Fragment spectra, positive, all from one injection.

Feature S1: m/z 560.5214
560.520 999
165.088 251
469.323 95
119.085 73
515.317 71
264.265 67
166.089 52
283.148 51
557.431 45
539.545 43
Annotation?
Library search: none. No formula scored well. By mass alone: 119.085 C9H11+. Observed at 10.5 min.

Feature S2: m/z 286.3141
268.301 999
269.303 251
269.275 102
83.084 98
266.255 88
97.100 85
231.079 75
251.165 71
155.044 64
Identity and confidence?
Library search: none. No formula scored well. Observed at 7.2 min.

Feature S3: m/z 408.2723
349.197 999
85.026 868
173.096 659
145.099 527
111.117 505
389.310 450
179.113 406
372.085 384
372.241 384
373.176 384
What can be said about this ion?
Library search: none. No formula scored well. Mass differences fit C3H9N to 349.197. By mass alone: 111.117 C8H15+. Observed at 4.9 min.

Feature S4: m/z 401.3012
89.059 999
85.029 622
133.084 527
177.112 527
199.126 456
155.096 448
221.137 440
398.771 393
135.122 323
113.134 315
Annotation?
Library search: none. Ranked ion formulas (unconfirmed): C21H41N2O5+, score 0.09. By mass alone: 89.059 C4H9O2+, 85.029 C4H5O2+. Often a marker: 89.059 (polyethylene glycol unit); isomers are possible. Observed at 7.5 min.

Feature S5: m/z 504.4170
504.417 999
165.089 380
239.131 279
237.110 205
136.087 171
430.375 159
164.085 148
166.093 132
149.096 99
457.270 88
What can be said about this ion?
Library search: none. No formula scored well. By mass alone: 149.096 C10H13O+. Observed at 9.3 min.

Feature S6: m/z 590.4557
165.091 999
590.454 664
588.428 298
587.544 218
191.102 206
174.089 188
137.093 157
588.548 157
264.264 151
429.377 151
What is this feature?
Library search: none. No formula scored well. By mass alone: 165.091 C10H13O2+. Observed at 9.5 min.

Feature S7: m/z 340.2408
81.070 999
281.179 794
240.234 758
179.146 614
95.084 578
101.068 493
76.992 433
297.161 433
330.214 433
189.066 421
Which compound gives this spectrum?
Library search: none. No formula scored well. By mass alone: 81.070 C6H9+. Observed at 4.9 min.

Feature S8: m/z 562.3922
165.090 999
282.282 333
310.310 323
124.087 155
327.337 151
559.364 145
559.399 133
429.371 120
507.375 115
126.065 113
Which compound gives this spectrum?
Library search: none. No formula scored well. By mass alone: 126.065 C5H8N3O+. Observed at 9.4 min.

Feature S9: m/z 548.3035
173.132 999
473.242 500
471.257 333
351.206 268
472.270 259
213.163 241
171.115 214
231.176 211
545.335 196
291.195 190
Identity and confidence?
Tentative composition C26H46NO11+. This scan alone may not settle the call. Observed at 5.3 min.

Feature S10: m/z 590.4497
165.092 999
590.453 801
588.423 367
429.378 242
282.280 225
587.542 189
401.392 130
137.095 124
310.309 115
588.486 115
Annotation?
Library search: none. No formula scored well. Observed at 9.5 min.

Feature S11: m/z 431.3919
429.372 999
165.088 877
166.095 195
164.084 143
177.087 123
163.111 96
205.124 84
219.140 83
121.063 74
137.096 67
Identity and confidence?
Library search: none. No formula scored well. By mass alone: 163.111 C11H15O+, 137.096 C9H13O+. Observed at 9.7 min.

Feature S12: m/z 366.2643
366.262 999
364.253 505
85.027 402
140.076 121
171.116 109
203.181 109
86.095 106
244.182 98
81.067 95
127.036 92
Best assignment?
Tentative composition C21H36NO4+. This scan alone may not settle the call. Observed at 4.9 min.

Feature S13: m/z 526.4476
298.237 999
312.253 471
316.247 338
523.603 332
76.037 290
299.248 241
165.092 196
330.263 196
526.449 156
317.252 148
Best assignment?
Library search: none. Ranked ion formulas (unconfirmed): C31H60NO5+, score 0.34. Observed at 9.1 min.

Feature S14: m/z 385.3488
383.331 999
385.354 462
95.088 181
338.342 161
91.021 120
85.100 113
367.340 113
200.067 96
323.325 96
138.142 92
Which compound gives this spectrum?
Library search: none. No formula scored well. Observed at 8.7 min.

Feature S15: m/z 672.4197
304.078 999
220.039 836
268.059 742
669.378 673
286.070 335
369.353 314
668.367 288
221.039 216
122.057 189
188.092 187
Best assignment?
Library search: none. No formula scored well. Observed at 6.8 min.

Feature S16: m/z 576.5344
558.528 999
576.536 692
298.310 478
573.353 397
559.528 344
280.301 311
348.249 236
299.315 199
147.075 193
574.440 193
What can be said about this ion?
Tentative composition C37H70NO3+. Observed at 9.5 min.

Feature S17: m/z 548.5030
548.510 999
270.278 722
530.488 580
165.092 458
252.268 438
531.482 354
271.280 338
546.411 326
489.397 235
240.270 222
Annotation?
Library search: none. No formula scored well. Mass differences fit H2O to 530.488. Observed at 9.0 min.

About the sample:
Organism: Homo sapiens
Acquired on: maXis impact HD
Material: stool (fecal swab)
Method: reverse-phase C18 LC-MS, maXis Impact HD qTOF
Extract: 90% ethanol-water
Title: American Gut Phase 1 - Metabolomics
Keywords: human, stool, fecal, metabolome
